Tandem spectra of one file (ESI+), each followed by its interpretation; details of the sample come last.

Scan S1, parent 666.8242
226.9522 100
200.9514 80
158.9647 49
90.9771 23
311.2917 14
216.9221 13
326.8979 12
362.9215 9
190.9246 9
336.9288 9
Likely inorganic or metal-containing ion. Estimated probability 0.80. Elutes at 12.1 min.

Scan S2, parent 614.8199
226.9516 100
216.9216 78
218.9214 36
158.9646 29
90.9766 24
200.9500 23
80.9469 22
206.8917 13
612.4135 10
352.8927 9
Likely inorganic or metal-containing ion. Estimated probability 0.80. Elutes at 10.9 min.

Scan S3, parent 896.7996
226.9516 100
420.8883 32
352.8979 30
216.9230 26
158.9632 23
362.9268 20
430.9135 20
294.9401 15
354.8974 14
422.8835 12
Probably not a sample metabolite as such: salt cluster ion, C12H12O24ClNa14+. Estimated probability 0.59. Elutes at 11.2 min.

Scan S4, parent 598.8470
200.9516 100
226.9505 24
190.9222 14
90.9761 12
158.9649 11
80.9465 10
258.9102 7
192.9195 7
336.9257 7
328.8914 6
Likely inorganic or metal-containing ion. Estimated probability 0.80. Elutes at 9.3 min.

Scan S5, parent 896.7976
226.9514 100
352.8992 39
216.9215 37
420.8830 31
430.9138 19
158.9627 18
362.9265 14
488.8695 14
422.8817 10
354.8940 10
Probably not a sample metabolite as such: salt cluster ion, C12H12O24ClNa14+. Estimated probability 0.59. Elutes at 10.8 min.

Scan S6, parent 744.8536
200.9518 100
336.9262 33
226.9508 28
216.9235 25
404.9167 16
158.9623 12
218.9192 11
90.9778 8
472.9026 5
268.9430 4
Probably not a sample metabolite as such: salt cluster ion, C8H13O22PNa11+. Estimated probability 0.62. Elutes at 10.5 min.

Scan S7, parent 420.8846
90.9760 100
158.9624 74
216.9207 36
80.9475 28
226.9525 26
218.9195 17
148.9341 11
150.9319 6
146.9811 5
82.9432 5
Likely inorganic or metal-containing ion. Estimated probability 0.80. Elutes at 11.3 min.

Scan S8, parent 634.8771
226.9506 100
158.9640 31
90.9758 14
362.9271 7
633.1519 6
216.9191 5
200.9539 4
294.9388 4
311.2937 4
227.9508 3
Likely inorganic or metal-containing ion. Estimated probability 0.80. Elutes at 11.0 min.

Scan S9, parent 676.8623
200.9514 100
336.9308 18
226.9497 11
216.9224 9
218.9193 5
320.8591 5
Likely inorganic or metal-containing ion. Estimated probability 0.80. Elutes at 9.0 min.

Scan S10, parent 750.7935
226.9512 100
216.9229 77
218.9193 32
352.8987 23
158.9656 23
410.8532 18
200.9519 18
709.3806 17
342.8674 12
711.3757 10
Probably not a sample metabolite as such: salt cluster ion, C9H9O18Cl2Na12+. Estimated probability 0.58. Elutes at 10.9 min.

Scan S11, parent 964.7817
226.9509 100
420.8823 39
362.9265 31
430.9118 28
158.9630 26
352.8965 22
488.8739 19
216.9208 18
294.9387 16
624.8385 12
Probably not a sample metabolite as such: salt cluster ion, C13H13O26ClNa15+. Estimated probability 0.72. Elutes at 11.9 min.

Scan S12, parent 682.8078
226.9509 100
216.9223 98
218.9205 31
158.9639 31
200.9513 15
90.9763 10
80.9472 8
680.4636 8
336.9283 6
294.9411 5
Likely inorganic or metal-containing ion. Estimated probability 0.80. Elutes at 10.6 min.

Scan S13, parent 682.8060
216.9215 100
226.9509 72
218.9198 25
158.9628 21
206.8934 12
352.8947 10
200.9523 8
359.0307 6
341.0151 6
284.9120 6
Likely inorganic or metal-containing ion. Estimated probability 0.80. Elutes at 11.3 min.

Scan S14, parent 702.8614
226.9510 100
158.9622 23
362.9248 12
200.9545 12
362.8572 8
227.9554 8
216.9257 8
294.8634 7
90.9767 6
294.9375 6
Probably not a sample metabolite as such: salt cluster ion, C7H14O21P2Na9+. Estimated probability 0.82. Elutes at 9.2 min.

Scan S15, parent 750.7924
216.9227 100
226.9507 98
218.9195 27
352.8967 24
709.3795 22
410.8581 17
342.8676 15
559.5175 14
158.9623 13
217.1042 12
Probably not a sample metabolite as such: salt cluster ion, C9H9O18Cl2Na12+. Estimated probability 0.58. Elutes at 11.5 min.

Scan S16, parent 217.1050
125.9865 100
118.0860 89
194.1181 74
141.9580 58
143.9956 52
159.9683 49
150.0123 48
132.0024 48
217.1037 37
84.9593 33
Formula: undetermined. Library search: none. Elutes at 2.6 min.

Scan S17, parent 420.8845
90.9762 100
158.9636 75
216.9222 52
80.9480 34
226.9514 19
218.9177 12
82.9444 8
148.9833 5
Likely inorganic or metal-containing ion. Estimated probability 0.80. Elutes at 10.8 min.

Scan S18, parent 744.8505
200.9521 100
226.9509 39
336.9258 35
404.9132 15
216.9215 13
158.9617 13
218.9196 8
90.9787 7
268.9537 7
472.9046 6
Probably not a sample metabolite as such: salt cluster ion, C8H13O22PNa11+. Estimated probability 0.62. Elutes at 11.9 min.

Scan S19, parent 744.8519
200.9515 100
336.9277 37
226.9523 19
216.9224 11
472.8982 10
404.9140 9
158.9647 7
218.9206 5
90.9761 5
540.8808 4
Probably not a sample metabolite as such: salt cluster ion, C8H13O22PNa11+. Estimated probability 0.62. Elutes at 9.4 min.

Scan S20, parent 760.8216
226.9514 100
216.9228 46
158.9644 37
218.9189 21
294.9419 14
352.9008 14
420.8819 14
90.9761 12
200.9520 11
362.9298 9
Probably not a sample metabolite as such: salt cluster ion, C10H10O20ClNa12+. Estimated probability 0.74. Elutes at 9.5 min.

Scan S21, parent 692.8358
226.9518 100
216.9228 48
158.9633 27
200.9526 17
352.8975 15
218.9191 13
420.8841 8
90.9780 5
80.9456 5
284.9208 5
Likely inorganic or metal-containing ion. Estimated probability 0.80. Elutes at 9.5 min.

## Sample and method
Acquired on: impact
Sample metadata: method: C18 RP-UHPLC, positive mode, Bruker maXis Impact; run type: blank
Study: SEED Sediment Samples Dec 2018
